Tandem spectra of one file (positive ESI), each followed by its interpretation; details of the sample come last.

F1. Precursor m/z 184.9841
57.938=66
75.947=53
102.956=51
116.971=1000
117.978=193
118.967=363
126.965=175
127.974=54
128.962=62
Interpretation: Likely inorganic or metal-containing ion. Confidence 0.80. It comes off at 665 s.

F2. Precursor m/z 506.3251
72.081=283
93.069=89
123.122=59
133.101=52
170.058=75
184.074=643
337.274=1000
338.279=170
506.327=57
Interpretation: Small ions: 133.101 C10H13+, 93.069 C7H9+, 72.081 C4H10N+. It comes off at 396 s.

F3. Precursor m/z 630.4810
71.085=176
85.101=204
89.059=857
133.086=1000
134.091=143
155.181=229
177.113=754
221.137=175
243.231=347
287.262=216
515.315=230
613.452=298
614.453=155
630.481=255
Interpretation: Losses from the precursor: NH3 to 613.452. Small ions: 133.086 C6H13O3+, 85.101 C6H13+, 71.085 C5H11+. Commonly read as 133.086 (polyethylene glycol unit), though other structures fit. It comes off at 430 s.

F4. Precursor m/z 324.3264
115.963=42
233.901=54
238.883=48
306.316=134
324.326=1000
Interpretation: The ion is C21H42NO+. It comes off at 555 s.

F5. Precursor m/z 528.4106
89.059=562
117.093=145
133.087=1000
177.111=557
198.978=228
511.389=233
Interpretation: Best ion formula, uncertain: C26H58NO9+. This spectrum alone may not be enough to confirm it. It comes off at 409 s.

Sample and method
Source given for the study: food metagenome
Instrument: maXis
Preparation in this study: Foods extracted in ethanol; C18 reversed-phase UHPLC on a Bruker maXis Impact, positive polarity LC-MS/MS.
Run details: extract: ethanol; method: C18 RP-UHPLC, positive mode, maXis Impact; material: food; dose: 10x dilution
Dataset: FOOD Project - Plate 1
Keywords: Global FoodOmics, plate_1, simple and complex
